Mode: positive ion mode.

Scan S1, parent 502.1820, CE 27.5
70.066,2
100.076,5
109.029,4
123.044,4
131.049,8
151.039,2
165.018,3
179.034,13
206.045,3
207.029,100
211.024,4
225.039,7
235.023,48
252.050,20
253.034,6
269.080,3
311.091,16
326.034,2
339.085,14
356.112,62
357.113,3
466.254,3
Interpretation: Ion C24H28N3O9+, likely [M+NH4]+ of C24H24N2O9; structure open. Estimated probability 0.77.
Assigned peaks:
356.112: C19H18NO6+
339.085: C17H13N3O5+•
311.091: C16H13N3O4+•
252.050: C11H10NO6+
235.023: C11H7O6+
225.039: C10H9O6+
207.029: C10H7O5+
179.034: C9H7O4+
131.049: C9H7O+
123.044: C7H7O2+
100.076: C5H10NO+

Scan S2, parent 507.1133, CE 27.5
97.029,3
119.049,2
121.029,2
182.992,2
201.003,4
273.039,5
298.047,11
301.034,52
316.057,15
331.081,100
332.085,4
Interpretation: Ion C23H23O13+, likely [M+H]+ of C23H22O13; structure open. Class: Flavonoids. Estimated probability 0.90.
Assigned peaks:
331.081: C17H15O7+
316.057: C16H12O7+•
301.034: C15H9O7+
298.047: C16H10O6+•
273.039: C14H9O6+
Structure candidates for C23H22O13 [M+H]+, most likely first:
7-GlcA tricin, COc1cc(-c2cc(=O)c3c(O)cc(OC4OC(C(=O)O)C(O)C(O)C4O)cc3o2)cc(OC)c1O: 0.13
other: 0.87

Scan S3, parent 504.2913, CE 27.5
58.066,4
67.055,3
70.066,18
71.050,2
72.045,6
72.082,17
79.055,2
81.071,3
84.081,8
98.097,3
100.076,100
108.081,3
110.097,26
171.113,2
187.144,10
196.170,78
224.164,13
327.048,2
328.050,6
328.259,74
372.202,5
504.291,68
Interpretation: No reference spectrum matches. Ranked ion formulas (unconfirmed): C23H42N3O9+, score 0.25. Mass differences fit C6H8O6 to 328.259. Small ions: 110.097 C7H12N+, 100.076 C5H10NO+, 84.081 C5H10N+.

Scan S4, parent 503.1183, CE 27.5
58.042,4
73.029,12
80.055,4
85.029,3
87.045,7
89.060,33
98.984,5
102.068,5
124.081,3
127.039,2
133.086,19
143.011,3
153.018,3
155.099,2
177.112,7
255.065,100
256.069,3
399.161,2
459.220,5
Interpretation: [M+H]+ of C24H22O12; a weak lead is O=C(O)CC(=O)OCC1OC(Oc2cc(O)c3c(=O)cc(-c4ccccc4)oc3c2)C(O)C(O)C1O or something close to it. Estimated probability 0.51.
Assigned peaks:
255.065: C15H11O4+
133.086: C6H13O3+
89.060: C4H9O2+
87.045: C4H7O2+
73.029: C3H5O2+
Structure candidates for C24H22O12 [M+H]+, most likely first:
O=C(O)CC(=O)OCC1OC(Oc2cc(O)c3c(=O)cc(-c4ccccc4)oc3c2)C(O)C(O)C1O: 0.31
O=C(O)CC(=O)OCC1OC(Oc2cc(O)c3c(=O)c(-c4ccccc4)coc3c2)C(O)C(O)C1O: 0.04
other: 0.65

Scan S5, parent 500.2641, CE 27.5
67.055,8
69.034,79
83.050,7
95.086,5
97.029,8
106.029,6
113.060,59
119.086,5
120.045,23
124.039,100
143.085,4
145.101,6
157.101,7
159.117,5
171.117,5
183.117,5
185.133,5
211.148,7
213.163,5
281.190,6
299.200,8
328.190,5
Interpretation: Ion C28H38NO7+, likely [M+H]+ of C28H37NO7; structure open. Estimated probability 0.76.
Assigned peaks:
328.190: C20H26NO3+
299.200: C20H27O2+
281.190: C20H25O+
213.163: C16H21+
211.148: C16H19+
185.133: C14H17+
183.117: C14H15+
171.117: C13H15+
159.117: C12H15+
157.101: C12H13+
145.101: C11H13+
143.085: C11H11+
124.039: C6H6NO2+
120.045: C7H6NO+
119.086: C9H11+
113.060: C6H9O2+
106.029: C6H4NO+
97.029: C5H5O2+
95.086: C7H11+
83.050: C5H7O+
69.034: C4H5O+
67.055: C5H7+

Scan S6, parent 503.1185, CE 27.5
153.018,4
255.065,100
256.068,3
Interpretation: Ion formula probably C24H23O12+. Estimated probability 0.81.
Assigned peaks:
255.065: C15H11O4+
Structure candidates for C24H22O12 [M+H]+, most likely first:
O=C(O)CC(=O)OCC1OC(Oc2cc(O)c3c(=O)c(-c4ccccc4)coc3c2)C(O)C(O)C1O: 0.13
Malonyldaidzin, O=C(O)CC(=O)OCC1OC(Oc2ccc3c(=O)c(-c4ccc(O)cc4)coc3c2)C(O)C(O)C1O: 0.05
O=C(O)CC(=O)OC1C(Oc2ccc3c(=O)c(-c4ccc(O)cc4)coc3c2)OC(CO)C(O)C1O: 0.05
O=C(O)CC(=O)Oc1ccc(-c2coc3cc(OC4OC(CO)C(O)C(O)C4O)ccc3c2=O)cc1: 0.03
other: 0.74

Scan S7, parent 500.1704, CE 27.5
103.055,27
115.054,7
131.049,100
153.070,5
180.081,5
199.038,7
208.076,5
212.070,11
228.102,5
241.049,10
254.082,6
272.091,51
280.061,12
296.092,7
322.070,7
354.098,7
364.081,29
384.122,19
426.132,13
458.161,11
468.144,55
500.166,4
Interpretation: Ion formula probably C29H26NO7+. Estimated probability 0.83.
Assigned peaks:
500.166: C29H26NO7+ (precursor)
468.144: C28H22NO6+
458.161: C27H24NO6+
384.122: C21H20O7+•
364.081: C20H14NO6+
354.098: C19H16NO6+
296.092: C17H14NO4+
280.061: C16H10NO4+
272.091: C15H14NO4+
254.082: C15H12NO3+
241.049: C14H9O4+
228.102: C14H14NO2+
212.070: C13H10NO2+
208.076: C14H10NO+
199.038: C12H7O3+
180.081: C13H10N+
153.070: C12H9+
131.049: C9H7O+
115.054: C9H7+
103.055: C8H7+

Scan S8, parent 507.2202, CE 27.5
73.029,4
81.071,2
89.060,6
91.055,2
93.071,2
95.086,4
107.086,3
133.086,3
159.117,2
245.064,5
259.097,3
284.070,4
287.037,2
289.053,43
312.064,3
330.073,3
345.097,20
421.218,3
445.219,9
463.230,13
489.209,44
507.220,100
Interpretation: Ion C24H36NaO10+, likely [M+Na]+ of C24H36O10; structure open. Estimated probability 0.80.
Assigned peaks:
507.220: C24H36NaO10+ (precursor)
489.209: C24H34NaO9+
463.230: C23H36NaO8+
445.219: C23H34NaO7+
289.053: C9H14NaO9+
287.037: C9H12NaO9+
259.097: C15H15O4+
245.064: C8H14NaO7+
159.117: C12H15+
133.086: C6H13O3+
107.086: C8H11+
95.086: C7H11+
93.071: C7H9+
91.055: C7H7+
89.060: C4H9O2+
81.071: C6H9+
73.029: C3H5O2+

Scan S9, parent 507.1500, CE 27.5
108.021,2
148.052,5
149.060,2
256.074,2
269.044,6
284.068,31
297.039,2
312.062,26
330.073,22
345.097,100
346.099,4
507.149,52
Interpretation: [M+H]+ of C24H26O12; a weak lead is COc1cc(OC)c2c(=O)c(OC)c(-c3ccc(O)c(OC4OC(CO)C(O)C(O)C4O)c3)oc2c1 or something close to it. Class: Flavonoids. Estimated probability 0.50.
Assigned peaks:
507.149: C24H27O12+ (precursor)
345.097: C18H17O7+
330.073: C17H14O7+•
312.062: C17H12O6+•
284.068: C16H12O5+•
269.044: C15H9O5+

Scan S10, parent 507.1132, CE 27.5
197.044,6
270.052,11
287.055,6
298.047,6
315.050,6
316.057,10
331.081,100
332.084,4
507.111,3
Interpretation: Ion C23H23O13+, likely [M+H]+ of C23H22O13; structure open. Class: Flavonoids. Estimated probability 0.92.
Assigned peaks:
507.111: C23H23O13+ (precursor)
331.081: C17H15O7+
316.057: C16H12O7+•
315.050: C16H11O7+
287.055: C15H11O6+
270.052: C15H10O5+•
197.044: C9H9O5+
Structure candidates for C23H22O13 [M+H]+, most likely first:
7-GlcA tricin, COc1cc(-c2cc(=O)c3c(O)cc(OC4OC(C(=O)O)C(O)C(O)C4O)cc3o2)cc(OC)c1O: 0.13
other: 0.87

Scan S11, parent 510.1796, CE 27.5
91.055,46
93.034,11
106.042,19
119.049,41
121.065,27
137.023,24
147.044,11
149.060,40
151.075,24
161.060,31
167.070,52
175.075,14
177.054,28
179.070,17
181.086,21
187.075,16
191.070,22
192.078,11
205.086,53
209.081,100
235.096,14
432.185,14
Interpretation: Ion C24H32NO9S+, likely [M+H]+ of C24H31NO9S; structure open. Estimated probability 0.76.
Assigned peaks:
432.185: C23H30NO5S+
235.096: C13H15O4+
209.081: C11H13O4+
205.086: C12H13O3+
192.078: C11H12O3+•
191.070: C11H11O3+
187.075: C12H11O2+
181.086: C10H13O3+
179.070: C10H11O3+
177.054: C10H9O3+
175.075: C11H11O2+
167.070: C9H11O3+
161.060: C10H9O2+
151.075: C9H11O2+
149.060: C9H9O2+
147.044: C9H7O2+
137.023: C7H5O3+
121.065: C8H9O+
119.049: C8H7O+
106.042: C7H6O+•
93.034: C6H5O+
91.055: C7H7+
Structure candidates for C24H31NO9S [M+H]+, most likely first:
COc1cc(C=CCO)ccc1OC(CO)C(SCC(N)C(=O)O)c1cc(OC)c(O)c(OC)c1 (in silico): 0.11
COc1cc(C(SCC(N)C(=O)O)C(CO)Oc2c(OC)cc(C=CCO)cc2OC)ccc1O (in silico): 0.04
other: 0.85

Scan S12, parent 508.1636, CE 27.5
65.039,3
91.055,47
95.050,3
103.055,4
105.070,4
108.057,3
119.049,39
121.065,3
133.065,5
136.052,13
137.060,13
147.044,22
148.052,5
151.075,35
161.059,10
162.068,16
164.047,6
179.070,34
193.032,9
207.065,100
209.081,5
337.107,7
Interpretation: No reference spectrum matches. Ranked ion formulas (unconfirmed): C24H30NO9S+, score 0.74. If C24H30NO9S+: assigned ions: 337.107 C20H17O5+, 209.081 C11H13O4+, 207.065 C11H11O4+, 193.032 C10H9O2S+, 179.070 C10H11O3+, 161.059 C10H9O2+, 151.075 C9H11O2+, 147.044 C9H7O2+, 137.060 C8H9O2+, 133.065 C9H9O+, 119.049 C8H7O+, 103.055 C8H7+, 91.055 C7H7+.

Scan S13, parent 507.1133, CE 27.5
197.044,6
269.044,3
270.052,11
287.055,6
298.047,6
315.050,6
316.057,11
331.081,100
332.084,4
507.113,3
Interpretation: Ion C23H23O13+, likely [M+H]+ of C23H22O13; structure open. Estimated probability 0.92.
Assigned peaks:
507.113: C23H23O13+ (precursor)
331.081: C17H15O7+
316.057: C16H12O7+•
315.050: C16H11O7+
287.055: C15H11O6+
270.052: C15H10O5+•
197.044: C9H9O5+
Structure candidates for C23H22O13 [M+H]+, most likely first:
7-GlcA tricin, COc1cc(-c2cc(=O)c3c(O)cc(OC4OC(C(=O)O)C(O)C(O)C4O)cc3o2)cc(OC)c1O: 0.13
other: 0.87

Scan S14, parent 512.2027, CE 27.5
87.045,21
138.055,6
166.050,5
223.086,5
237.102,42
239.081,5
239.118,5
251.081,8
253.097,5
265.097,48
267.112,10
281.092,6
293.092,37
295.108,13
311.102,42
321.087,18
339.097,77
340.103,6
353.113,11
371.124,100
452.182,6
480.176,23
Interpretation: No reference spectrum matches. Ranked ion formulas (unconfirmed): C26H30N3O8+, score 0.39. Mass differences fit CH4O to 480.176. Small ions: 138.055 C7H8NO2+, 87.045 C4H7O2+.

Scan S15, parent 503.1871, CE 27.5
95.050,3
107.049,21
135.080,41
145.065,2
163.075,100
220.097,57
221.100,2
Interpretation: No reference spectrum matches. Ranked ion formulas (unconfirmed): C21H31N2O12+, score 0.84. If C21H31N2O12+: peaks explained: 220.097 C12H14NO3+, 163.075 C10H11O2+, 135.080 C9H11O+, 107.049 C7H7O+.

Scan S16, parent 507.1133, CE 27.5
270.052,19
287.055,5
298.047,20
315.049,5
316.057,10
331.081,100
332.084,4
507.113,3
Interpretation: Ion C23H23O13+, likely [M+H]+ of C23H22O13; structure open. Class: Flavonoids. Estimated probability 0.92.
Assigned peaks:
507.113: C23H23O13+ (precursor)
331.081: C17H15O7+
316.057: C16H12O7+•
315.049: C16H11O7+
298.047: C16H10O6+•
287.055: C15H11O6+
270.052: C15H10O5+•
Structure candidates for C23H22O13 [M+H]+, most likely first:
7-GlcA tricin, COc1cc(-c2cc(=O)c3c(O)cc(OC4OC(C(=O)O)C(O)C(O)C4O)cc3o2)cc(OC)c1O: 0.13
other: 0.87

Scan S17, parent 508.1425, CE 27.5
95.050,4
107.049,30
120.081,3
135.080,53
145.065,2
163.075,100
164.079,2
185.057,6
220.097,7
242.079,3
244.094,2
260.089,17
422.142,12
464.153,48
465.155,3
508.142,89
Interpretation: Ion formula probably C27H26NO7S+. Estimated probability 0.51.
Assigned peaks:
508.142: C27H26NO7S+ (precursor)
464.153: C26H26NO5S+
422.142: C24H24NO4S+
260.089: C11H16O7+•
220.097: C12H14NO3+
163.075: C10H11O2+
135.080: C9H11O+
107.049: C7H7O+
95.050: C6H7O+

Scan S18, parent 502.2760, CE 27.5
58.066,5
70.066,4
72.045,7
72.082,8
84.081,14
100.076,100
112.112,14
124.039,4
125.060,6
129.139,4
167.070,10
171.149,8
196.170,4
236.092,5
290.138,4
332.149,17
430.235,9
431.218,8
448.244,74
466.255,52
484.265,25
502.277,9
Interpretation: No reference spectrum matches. Ranked ion formulas (unconfirmed): C23H40N3O9+, score 0.81. Top candidate: [M+H]+ of C23H39N3O9. If C23H40N3O9+: fragment formulas: 484.265 C23H38N3O8+, 466.255 C23H36N3O7+, 448.244 C23H34N3O6+, 431.218 C23H31N2O6+, 430.235 C23H32N3O5+, 236.092 C12H14NO4+, 171.149 C9H19N2O+, 167.070 C9H11O3+, 129.139 C7H17N2+, 125.060 C7H9O2+, 124.039 C6H6NO2+, 112.112 C7H14N+, 100.076 C5H10NO+, 84.081 C5H10N+, 72.082 C4H10N+, 72.045 C3H6NO+, 58.066 C3H8N+. Mass differences fit H2O to 484.265, 2 H2O to 466.255, 3 H2O to 448.244.

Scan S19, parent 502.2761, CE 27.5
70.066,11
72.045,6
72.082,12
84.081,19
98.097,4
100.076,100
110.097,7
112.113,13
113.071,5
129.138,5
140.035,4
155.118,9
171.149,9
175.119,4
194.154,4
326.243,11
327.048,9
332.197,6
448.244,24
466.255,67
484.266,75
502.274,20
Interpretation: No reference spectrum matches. Ranked ion formulas (unconfirmed): C23H40N3O9+, score 0.82. Top candidate: [M+H]+ of C23H39N3O9. If C23H40N3O9+: fragments: 484.266 C23H38N3O8+, 466.255 C23H36N3O7+, 448.244 C23H34N3O6+, 326.243 C17H32N3O3+, 194.154 C12H20NO+, 171.149 C9H19N2O+, 155.118 C8H15N2O+, 140.035 C6H6NO3+, 129.138 C7H17N2+, 113.071 C5H9N2O+, 112.113 C7H14N+, 110.097 C7H12N+, 100.076 C5H10NO+, 98.097 C6H12N+, 84.081 C5H10N+, 72.082 C4H10N+, 72.045 C3H6NO+, 70.066 C4H8N+. Mass differences fit H2O to 484.266, 2 H2O to 466.255, 3 H2O to 448.244, C6H8O6 to 326.243.

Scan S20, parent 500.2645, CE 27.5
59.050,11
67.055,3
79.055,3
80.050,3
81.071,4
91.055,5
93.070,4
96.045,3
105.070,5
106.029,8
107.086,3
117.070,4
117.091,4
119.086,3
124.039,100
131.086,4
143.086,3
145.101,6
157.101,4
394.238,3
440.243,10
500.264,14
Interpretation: Ion formula probably C28H38NO7+. Estimated probability 0.84.
Assigned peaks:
500.264: C28H38NO7+ (precursor)
440.243: C26H34NO5+
145.101: C11H13+
124.039: C6H6NO2+
106.029: C6H4NO+
105.070: C8H9+
91.055: C7H7+
81.071: C6H9+
59.050: C3H7O+

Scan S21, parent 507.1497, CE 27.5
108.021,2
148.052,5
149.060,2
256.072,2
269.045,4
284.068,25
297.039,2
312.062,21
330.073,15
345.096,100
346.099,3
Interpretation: [M+H]+ of C24H26O12; a weak lead is COc1cc(OC)c2c(=O)c(OC)c(-c3ccc(O)c(OC4OC(CO)C(O)C(O)C4O)c3)oc2c1 or something close to it. Class: Flavonoids. Estimated probability 0.50.
Assigned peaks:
345.096: C18H17O7+
330.073: C17H14O7+•
312.062: C17H12O6+•
284.068: C16H12O5+•

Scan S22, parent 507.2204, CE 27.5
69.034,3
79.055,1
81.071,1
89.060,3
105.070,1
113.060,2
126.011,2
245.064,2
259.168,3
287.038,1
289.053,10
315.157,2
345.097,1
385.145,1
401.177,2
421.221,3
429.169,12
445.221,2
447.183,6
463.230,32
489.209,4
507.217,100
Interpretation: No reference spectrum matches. No formula scored well. Mass differences fit CO2 to 463.230. Small ions: 113.060 C6H9O2+.

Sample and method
Source given for the study: Scutellaria barbata
Mass spectrometer: Q Exactive
Project: Reference metabolome of Scutellaria barbata, several tissues, redundant spectra removed
